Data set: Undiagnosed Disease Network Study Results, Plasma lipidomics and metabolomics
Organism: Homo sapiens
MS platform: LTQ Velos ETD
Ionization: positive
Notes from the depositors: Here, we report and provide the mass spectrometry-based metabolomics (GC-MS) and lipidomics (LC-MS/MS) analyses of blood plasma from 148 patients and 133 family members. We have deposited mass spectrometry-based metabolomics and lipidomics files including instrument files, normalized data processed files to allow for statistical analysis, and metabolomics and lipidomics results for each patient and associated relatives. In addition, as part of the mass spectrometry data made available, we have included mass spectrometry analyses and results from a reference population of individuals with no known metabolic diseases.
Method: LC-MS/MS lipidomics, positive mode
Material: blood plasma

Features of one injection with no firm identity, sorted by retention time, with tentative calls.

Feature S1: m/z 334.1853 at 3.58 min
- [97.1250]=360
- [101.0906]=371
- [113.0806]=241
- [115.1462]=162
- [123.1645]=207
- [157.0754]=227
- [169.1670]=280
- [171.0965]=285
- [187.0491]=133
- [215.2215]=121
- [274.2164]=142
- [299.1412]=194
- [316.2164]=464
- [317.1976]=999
Ion formula C15H28NO7+; adduct and structure open. This scan alone may not settle the call. Much of the strong signal is not assigned to this ion.

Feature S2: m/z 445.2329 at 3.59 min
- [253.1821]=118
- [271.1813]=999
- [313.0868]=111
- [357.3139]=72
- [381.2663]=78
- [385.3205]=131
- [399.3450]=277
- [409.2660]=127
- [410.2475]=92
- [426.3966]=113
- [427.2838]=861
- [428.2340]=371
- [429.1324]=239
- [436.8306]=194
Ion formula probably C24H33N2O6+. This scan alone may not settle the call.

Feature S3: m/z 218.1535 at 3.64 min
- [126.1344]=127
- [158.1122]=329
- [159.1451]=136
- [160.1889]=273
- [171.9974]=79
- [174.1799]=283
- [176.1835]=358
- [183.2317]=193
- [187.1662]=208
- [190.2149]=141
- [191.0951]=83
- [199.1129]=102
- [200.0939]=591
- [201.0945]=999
Ion formula probably C14H20NO+.

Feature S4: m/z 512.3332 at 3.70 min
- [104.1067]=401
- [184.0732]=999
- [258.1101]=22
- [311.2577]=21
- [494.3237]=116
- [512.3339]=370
A weak lead: LPC 16:0;O, C24H50NO8P, [M+H]+.
Annotated peaks: m/z 104.1067 C5H14NO+; m/z 184.0732 C5H15NO4P+; m/z 494.3237 C24H49NO7P+; m/z 512.3339 precursor

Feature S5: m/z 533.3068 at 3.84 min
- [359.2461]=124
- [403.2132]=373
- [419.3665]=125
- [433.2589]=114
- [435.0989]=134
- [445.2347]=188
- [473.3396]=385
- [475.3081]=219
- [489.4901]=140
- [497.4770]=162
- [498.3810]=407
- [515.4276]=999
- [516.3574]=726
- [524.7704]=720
Ion formula C25H45N2O10+; adduct and structure open. Another ion of the same compound would help confirm this. Much of the strong signal is not assigned to this ion.

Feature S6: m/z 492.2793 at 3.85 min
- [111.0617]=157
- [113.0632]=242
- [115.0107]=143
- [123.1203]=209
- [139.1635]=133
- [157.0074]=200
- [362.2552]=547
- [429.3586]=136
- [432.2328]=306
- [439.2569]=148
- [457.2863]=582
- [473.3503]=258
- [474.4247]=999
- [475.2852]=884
Ion formula C23H42NO10+; adduct and structure open. This scan alone may not settle the call.

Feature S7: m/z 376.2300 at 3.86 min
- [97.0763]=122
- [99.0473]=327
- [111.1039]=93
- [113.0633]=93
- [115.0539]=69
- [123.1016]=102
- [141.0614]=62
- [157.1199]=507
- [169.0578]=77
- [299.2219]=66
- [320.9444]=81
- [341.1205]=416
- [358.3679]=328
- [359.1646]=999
Fragments with one fitting formula: 115.0539 C9H7+, 97.0763 C5H9N2+. Formula: undetermined. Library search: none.

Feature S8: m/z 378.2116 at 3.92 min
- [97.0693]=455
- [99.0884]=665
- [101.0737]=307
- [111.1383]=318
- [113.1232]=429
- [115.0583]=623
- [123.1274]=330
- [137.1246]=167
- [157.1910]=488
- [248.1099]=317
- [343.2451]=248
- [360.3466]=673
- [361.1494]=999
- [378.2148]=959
Formula: undetermined. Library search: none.

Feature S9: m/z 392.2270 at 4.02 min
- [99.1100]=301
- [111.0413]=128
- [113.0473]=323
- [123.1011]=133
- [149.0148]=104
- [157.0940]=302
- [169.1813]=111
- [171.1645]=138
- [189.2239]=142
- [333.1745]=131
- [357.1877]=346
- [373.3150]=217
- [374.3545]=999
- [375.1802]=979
Ion formula probably C18H34NO8+. This scan alone may not settle the call.

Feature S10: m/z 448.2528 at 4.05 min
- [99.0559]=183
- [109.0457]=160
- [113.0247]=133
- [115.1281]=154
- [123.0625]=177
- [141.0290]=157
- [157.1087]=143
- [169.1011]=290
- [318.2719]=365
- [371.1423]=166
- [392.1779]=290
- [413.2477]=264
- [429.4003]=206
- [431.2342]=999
Fragments with one fitting formula: 169.1011 C13H13+, 141.0290 C5H5N2O3+, 99.0559 C4H7N2O+. Formula: undetermined. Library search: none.

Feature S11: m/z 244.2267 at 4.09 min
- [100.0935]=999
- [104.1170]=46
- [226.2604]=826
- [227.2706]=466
Ion formula probably C14H30NO2+. This scan alone may not settle the call.

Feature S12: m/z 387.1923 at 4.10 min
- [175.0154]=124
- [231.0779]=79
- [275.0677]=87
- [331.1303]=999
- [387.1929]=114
Precursor loses C4H8 to 331.1303. Candidate ion formulas, none certain: C19H32O6P+, score 0.56; C24H28NaO3+, score 0.09. If right, neutral C19H31O6P, [M+H]+. Assuming C19H32O6P+: main product ions: 331.1303 C15H24O6P+, 275.0677 C11H16O6P+, 231.0779 C10H16O4P+, 175.0154 C6H8O4P+. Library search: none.

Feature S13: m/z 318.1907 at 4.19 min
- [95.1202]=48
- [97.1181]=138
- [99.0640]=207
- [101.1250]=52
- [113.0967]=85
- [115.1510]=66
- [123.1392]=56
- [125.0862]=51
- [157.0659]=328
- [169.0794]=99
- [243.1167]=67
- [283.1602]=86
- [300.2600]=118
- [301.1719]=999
Ion formula C15H28NO6+; adduct and structure open. This scan alone may not settle the call. Much of the strong signal is not assigned to this ion.

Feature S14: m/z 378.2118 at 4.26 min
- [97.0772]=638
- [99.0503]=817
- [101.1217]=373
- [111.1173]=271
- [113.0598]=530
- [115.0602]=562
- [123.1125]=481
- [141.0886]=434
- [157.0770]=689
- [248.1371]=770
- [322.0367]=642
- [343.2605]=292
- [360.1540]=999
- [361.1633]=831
Fragments with one fitting formula: 113.0598 C6H9O2+, 111.1173 C8H15+. Formula: undetermined. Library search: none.

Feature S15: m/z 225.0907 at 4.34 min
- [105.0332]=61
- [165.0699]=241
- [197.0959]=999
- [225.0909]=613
Tentatively methyl 2-hydroxy-2,2-diphenylacetate, COC(=O)C(O)(c1ccccc1)c1ccccc1 (C15H14O3, [M+H-H2O]+).
Annotated peaks: m/z 105.0332 C7H5O+; m/z 165.0699 C13H9+; m/z 197.0959 C14H13O+; m/z 225.0909 precursor
Chance of each structure for C15H14O3 [M+H-H2O]+: 69% methyl 2-hydroxy-2,2-diphenylacetate, COC(=O)C(O)(c1ccccc1)c1ccccc1; 31% something else

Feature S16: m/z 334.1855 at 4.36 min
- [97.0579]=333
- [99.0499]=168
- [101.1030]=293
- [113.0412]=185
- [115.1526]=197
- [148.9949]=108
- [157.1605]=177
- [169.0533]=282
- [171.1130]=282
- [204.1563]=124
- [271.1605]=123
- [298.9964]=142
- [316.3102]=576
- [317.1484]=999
Ion formula C15H28NO7+; adduct and structure open. This scan alone may not settle the call.

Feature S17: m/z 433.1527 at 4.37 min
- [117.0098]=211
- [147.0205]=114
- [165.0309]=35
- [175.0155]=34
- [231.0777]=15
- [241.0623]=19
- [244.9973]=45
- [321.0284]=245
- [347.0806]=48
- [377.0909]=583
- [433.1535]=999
Ion formula probably C19H31O7P2+.
Annotated peaks: m/z 147.0205 C5H8O3P+; m/z 165.0309 C5H10O4P+; m/z 175.0155 C6H8O4P+; m/z 244.9973 C5H11O7P2+; m/z 321.0284 C11H15O7P2+; m/z 347.0806 C14H21O6P2+; m/z 377.0909 C15H23O7P2+; m/z 433.1535 precursor
Chance of each structure for C19H30O7P2 [M+H]+: 16% CC(C)(C)c1ccc(OP2(=O)OCC3(COP(=O)(O)C3)CO2)c(C(C)(C)C)c1 (in silico); 84% something else

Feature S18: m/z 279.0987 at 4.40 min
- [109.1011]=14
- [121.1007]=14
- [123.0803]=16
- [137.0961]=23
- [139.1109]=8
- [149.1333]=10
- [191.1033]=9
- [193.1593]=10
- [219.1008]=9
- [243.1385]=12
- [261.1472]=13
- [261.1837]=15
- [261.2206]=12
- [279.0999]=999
Fragments with one fitting formula: 137.0961 C9H13O+, 123.0803 C8H11O+, 121.1007 C9H13+, 109.1011 C8H13+. Formula: undetermined. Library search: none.

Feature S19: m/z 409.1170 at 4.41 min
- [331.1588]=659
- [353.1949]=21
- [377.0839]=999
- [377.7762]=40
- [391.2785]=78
Reads as metal adduct ion. This scan alone may not settle the call.

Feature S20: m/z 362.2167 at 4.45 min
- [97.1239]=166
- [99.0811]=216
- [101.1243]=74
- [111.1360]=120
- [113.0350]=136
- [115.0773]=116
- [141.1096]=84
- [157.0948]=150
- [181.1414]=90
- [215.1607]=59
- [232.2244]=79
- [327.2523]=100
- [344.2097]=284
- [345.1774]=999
Ion formula C17H32NO7+; adduct and structure open. This scan alone may not settle the call.

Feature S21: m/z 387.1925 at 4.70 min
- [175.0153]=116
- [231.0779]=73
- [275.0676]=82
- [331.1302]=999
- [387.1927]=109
Precursor loses C4H8 to 331.1302. Candidate ion formulas, none certain: C19H32O6P+, score 0.55; C24H28NaO3+, score 0.09. If right, neutral C19H31O6P, [M+H]+. Assuming C19H32O6P+: fragment formulas: 331.1302 C15H24O6P+, 275.0676 C11H16O6P+, 231.0779 C10H16O4P+, 175.0153 C6H8O4P+. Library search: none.

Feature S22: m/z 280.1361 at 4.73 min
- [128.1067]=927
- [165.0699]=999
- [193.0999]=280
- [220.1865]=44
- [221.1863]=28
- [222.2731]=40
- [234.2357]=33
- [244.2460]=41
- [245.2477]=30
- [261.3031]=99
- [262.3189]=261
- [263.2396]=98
Tentatively 2-Methyl-4'-(methylthio)-2-morpholinopropiophenone, CSc1ccc(C(=O)C(C)(C)N2CCOCC2)cc1 (C15H21NO2S, [M+H]+).
Annotated peaks: m/z 128.1067 C7H14NO+; m/z 165.0699 C13H9+
Chance of each structure for C15H21NO2S [M+H]+: 70% 2-Methyl-4'-(methylthio)-2-morpholinopropiophenone, CSc1ccc(C(=O)C(C)(C)N2CCOCC2)cc1; 30% something else

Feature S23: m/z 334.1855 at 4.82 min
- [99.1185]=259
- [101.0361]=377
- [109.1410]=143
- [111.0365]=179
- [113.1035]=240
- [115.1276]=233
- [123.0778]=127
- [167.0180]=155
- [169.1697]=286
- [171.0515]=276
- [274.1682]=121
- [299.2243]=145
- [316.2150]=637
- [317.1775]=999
Fragments with one fitting formula: 169.1697 C10H21N2+. Formula: undetermined. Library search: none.

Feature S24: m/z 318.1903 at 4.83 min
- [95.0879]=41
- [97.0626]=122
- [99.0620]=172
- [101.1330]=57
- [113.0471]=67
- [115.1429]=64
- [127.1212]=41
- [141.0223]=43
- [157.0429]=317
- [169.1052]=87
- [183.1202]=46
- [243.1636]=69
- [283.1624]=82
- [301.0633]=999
Ion formula C15H28NO6+; adduct and structure open. This scan alone may not settle the call. Much of the strong signal is not assigned to this ion.

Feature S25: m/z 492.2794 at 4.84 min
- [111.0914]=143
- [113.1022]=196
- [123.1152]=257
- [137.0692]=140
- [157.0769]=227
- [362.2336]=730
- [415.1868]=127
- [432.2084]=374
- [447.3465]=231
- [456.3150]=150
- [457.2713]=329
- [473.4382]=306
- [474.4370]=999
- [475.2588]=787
Ion formula C23H42NO10+; adduct and structure open. This scan alone may not settle the call.

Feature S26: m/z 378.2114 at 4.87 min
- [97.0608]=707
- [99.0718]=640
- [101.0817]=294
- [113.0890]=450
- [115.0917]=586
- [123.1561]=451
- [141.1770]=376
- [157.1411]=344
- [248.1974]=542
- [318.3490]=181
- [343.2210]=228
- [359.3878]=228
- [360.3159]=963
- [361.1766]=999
Fragments with one fitting formula: 101.0817 C3H9N4+. Formula: undetermined. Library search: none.

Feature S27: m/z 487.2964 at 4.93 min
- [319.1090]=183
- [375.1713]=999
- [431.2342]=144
Tentatively CC(C)(C)c1cc2c(c(C(C)(C)C)c1)OP(=O)(O)Oc1c(cc(C(C)(C)C)cc1C(C)(C)C)C2 (C29H43O4P, [M+H]+). Class: Organic phosphoric acids and derivatives.
Annotated peaks: m/z 319.1090 C17H20O4P+; m/z 375.1713 C21H28O4P+; m/z 431.2342 C25H36O4P+
Chance of each structure for C29H43O4P [M+H]+: 53% CC(C)(C)c1cc2c(c(C(C)(C)C)c1)OP(=O)(O)Oc1c(cc(C(C)(C)C)cc1C(C)(C)C)C2; 4% CC(C)(C)c1ccc2c(C(C)(C)C)c1Cc1c(C(C)(C)C)ccc(c1C(C)(C)C)OP(=O)(O)O2; 4% COP1(=O)Oc2c(cc(C(C)(C)C)cc2C(C)(C)C)-c2cc(C(C)(C)C)cc(C(C)(C)C)c2O1; 4% CC(C)(C)c1cc2c(c(C(C)(C)C)c1)Cc1c(cc(C(C)(C)C)cc1C(C)(C)C)OP(=O)(O)O2; 35% something else

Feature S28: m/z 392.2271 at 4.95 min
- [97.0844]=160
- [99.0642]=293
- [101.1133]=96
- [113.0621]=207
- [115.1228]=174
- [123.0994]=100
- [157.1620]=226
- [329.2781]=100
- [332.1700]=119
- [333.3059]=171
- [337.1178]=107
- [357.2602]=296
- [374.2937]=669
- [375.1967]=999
Ion formula probably C18H34NO8+. This scan alone may not settle the call.

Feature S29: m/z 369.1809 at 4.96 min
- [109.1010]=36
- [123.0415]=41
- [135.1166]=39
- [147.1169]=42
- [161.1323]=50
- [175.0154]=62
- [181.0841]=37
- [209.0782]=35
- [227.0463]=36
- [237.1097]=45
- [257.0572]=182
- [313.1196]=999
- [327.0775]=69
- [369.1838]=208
Ion formula probably C21H25N2O4+. This scan alone may not settle the call.
